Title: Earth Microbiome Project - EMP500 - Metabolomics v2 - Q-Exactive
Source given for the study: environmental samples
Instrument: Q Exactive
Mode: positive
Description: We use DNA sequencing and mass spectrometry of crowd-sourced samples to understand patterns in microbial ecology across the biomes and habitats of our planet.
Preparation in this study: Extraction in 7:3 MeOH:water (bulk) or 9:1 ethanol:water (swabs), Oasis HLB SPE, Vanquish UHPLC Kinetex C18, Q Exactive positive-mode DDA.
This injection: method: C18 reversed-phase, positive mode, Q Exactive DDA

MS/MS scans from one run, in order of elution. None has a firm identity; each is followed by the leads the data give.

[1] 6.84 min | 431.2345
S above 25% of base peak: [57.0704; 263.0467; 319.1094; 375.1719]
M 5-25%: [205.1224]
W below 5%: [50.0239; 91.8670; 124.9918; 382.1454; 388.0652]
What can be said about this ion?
C25H36O4P+; most likely C25H35O4P as [M+H]+. No structure assigned. Class: Organic phosphoric acids and derivatives. Confidence 0.73.
Peak assignments: 57.0704 C4H9+; 263.0467 C13H12O4P+; 319.1094 C17H20O4P+; 375.1719 C21H28O4P+ loss of C4H8

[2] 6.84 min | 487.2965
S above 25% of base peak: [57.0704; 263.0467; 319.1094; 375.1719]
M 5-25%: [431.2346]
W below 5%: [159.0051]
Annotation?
[M+H]+ of C29H43O4P; best candidate, uncertain: CC(C)(C)c1cc2c(c(C(C)(C)C)c1)OP(=O)(O)Oc1c(cc(C(C)(C)C)cc1C(C)(C)C)C2. Class: Organic phosphoric acids and derivatives. Confidence 0.54.
Peak assignments: 57.0704 C4H9+; 263.0467 C13H12O4P+; 319.1094 C17H20O4P+; 375.1719 C21H28O4P+; 431.2346 C25H36O4P+ loss of C4H8
Candidates for C29H43O4P [M+H]+, with the chance of each: 54% CC(C)(C)c1cc2c(c(C(C)(C)C)c1)OP(=O)(O)Oc1c(cc(C(C)(C)C)cc1C(C)(C)C)C2; 4% CC(C)(C)c1ccc2c(C(C)(C)C)c1Cc1c(C(C)(C)C)ccc(c1C(C)(C)C)OP(=O)(O)O2; 4% COP1(=O)Oc2c(cc(C(C)(C)C)cc2C(C)(C)C)-c2cc(C(C)(C)C)cc(C(C)(C)C)c2O1; 4% CC(C)(C)c1cc2c(c(C(C)(C)C)c1)Cc1c(cc(C(C)(C)C)cc1C(C)(C)C)OP(=O)(O)O2; 34% not listed

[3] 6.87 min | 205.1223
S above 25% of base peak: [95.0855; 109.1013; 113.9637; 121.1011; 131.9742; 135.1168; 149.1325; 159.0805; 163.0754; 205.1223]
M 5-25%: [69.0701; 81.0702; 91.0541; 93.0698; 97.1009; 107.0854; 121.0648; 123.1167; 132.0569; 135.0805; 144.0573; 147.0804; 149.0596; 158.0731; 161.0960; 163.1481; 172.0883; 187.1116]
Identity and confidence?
Tentative composition C13H17O2+. Confidence 0.83.
Peak assignments: 69.0701 C5H9+; 81.0702 C6H9+; 91.0541 C7H7+; 93.0698 C7H9+; 95.0855 C7H11+; 97.1009 C7H13+; 107.0854 C8H11+ loss of C5H6O2; 109.1013 C8H13+ loss of C5H4O2; 121.0648 C8H9O+ loss of C5H8O; 121.1011 C9H13+ loss of C4H4O2; 123.1167 C9H15+ loss of C4H2O2; 132.0569 C9H8O+•; 135.0805 C9H11O+ loss of C4H6O; 135.1168 C10H15+ loss of C3H2O2; 144.0573 C10H8O+•; 147.0804 C10H11O+ loss of C3H6O; 149.0596 C9H9O2+ loss of C4H8; 149.1325 C11H17+ loss of C2O2; 158.0731 C11H10O+•; 159.0805 C11H11O+ loss of C2H6O; 161.0960 C11H13O+ loss of C2H4O; 163.0754 C10H11O2+ loss of C3H6; 172.0883 C12H12O+•; 187.1116 C13H15O+ loss of H2O; 205.1223 C13H17O2+ (precursor)

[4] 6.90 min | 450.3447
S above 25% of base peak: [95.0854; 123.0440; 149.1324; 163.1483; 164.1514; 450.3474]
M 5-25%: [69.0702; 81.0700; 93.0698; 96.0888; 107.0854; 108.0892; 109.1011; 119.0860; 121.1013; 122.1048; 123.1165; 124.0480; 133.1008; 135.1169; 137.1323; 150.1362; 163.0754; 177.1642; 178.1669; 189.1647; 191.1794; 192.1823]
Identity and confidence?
Low-mass fragments fit 163.1483 C12H19+, 149.1324 C11H17+, 137.1323 C10H17+, 135.1169 C10H15+, 133.1008 C10H13+, 123.1165 C9H15+, 123.0440 C7H7O2+, 121.1013 C9H13+, 119.0860 C9H11+, 109.1011 C8H13+, 107.0854 C8H11+, 95.0854 C7H11+, 93.0698 C7H9+, 81.0700 C6H9+, 69.0702 C5H9+. No formula scored well. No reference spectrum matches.

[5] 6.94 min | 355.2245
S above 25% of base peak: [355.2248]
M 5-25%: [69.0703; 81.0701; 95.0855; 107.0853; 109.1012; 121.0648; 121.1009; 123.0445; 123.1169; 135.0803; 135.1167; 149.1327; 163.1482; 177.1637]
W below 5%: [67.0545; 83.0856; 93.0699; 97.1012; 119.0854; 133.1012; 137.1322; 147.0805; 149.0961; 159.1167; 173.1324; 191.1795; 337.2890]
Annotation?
Tentative composition C21H32NaO3+. Confidence 0.84.
Peak assignments: 67.0545 C5H7+; 69.0703 C5H9+; 81.0701 C6H9+; 83.0856 C6H11+; 93.0699 C7H9+; 95.0855 C7H11+; 97.1012 C7H13+; 107.0853 C8H11+; 109.1012 C8H13+; 119.0854 C9H11+; 121.0648 C8H9O+; 121.1009 C9H13+; 123.0445 C7H7O2+; 123.1169 C9H15+; 133.1012 C10H13+; 135.0803 C9H11O+; 135.1167 C10H15+; 137.1322 C10H17+; 147.0805 C10H11O+; 149.0961 C10H13O+; 149.1327 C11H17+; 159.1167 C12H15+; 163.1482 C12H19+; 173.1324 C13H17+; 177.1637 C13H21+; 191.1795 C14H23+; 355.2248 C21H32NaO3+ (precursor)
Candidates for C21H32O3 [M+Na]+, with the chance of each: 7% Alfaxalone, CC(=O)C1CCC2C3CCC4CC(O)CCC4(C)C3C(=O)CC12C; 3% CC1(C)CCCC2(C)C1CCC(C)(O)C2Cc1cc(O)ccc1O; 90% not listed

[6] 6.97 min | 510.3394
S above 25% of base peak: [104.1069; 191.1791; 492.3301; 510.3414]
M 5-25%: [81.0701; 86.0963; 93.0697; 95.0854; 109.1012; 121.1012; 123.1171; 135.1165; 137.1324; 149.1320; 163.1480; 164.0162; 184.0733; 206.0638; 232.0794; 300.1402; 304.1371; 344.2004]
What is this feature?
Mass differences fit H2O to 492.3301. Candidate ion formulas, none certain: C26H49NNaO7+ (score 0.69, explains 92%); C32H48NO2S+ (score 0.16, explains 88%). The first would be C26H49NO7 as [M+Na]+. Under C26H49NNaO7+: fragments: 492.3301 C26H47NNaO6+, 304.1371 C11H23NNaO7+, 232.0794 C7H15NNaO6+, 206.0638 C5H13NNaO6+, 191.1791 C14H23+, 164.0162 C2H7NNaO6+, 163.1480 C12H19+, 149.1320 C11H17+, 137.1324 C10H17+, 135.1165 C10H15+, 123.1171 C9H15+, 121.1012 C9H13+, 109.1012 C8H13+, 104.1069 C5H14NO+, 95.0854 C7H11+, 93.0697 C7H9+, 86.0963 C5H12N+, 81.0701 C6H9+. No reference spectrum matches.

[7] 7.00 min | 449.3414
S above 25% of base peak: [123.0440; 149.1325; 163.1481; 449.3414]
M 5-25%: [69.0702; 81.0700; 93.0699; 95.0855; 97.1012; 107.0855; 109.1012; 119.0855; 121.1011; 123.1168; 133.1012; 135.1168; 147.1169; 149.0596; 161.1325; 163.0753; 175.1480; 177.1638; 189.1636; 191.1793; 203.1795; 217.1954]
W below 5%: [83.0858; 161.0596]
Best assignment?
Tentative composition C31H45O2+. Class: Prenol lipids. Confidence 0.89.
Peak assignments: 69.0702 C5H9+; 81.0700 C6H9+; 83.0858 C6H11+; 93.0699 C7H9+; 95.0855 C7H11+; 97.1012 C7H13+; 107.0855 C8H11+; 109.1012 C8H13+; 119.0855 C9H11+; 121.1011 C9H13+; 123.0440 C7H7O2+; 123.1168 C9H15+; 133.1012 C10H13+; 135.1168 C10H15+; 147.1169 C11H15+; 149.0596 C9H9O2+; 149.1325 C11H17+; 161.0596 C10H9O2+; 161.1325 C12H17+; 163.0753 C10H11O2+; 163.1481 C12H19+; 175.1480 C13H19+; 177.1638 C13H21+; 189.1636 C14H21+; 191.1793 C14H23+; 203.1795 C15H23+; 217.1954 C16H25+; 449.3414 C31H45O2+ (precursor)

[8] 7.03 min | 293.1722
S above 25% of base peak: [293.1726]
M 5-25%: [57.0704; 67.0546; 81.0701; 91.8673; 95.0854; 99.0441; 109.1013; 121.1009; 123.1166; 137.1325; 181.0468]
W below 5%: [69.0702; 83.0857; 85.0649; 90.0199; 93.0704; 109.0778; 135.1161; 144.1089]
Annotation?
Tentative composition C15H26NaO4+. A better scan would help confirm this. Confidence 0.90.
Peak assignments: 57.0704 C4H9+; 67.0546 C5H7+; 69.0702 C5H9+; 81.0701 C6H9+; 83.0857 C6H11+; 85.0649 C5H9O+; 93.0704 C7H9+; 95.0854 C7H11+; 99.0441 C5H7O2+; 109.1013 C8H13+; 121.1009 C9H13+; 123.1166 C9H15+; 135.1161 C10H15+; 137.1325 C10H17+; 181.0468 C7H10NaO4+; 293.1726 C15H26NaO4+ (precursor)
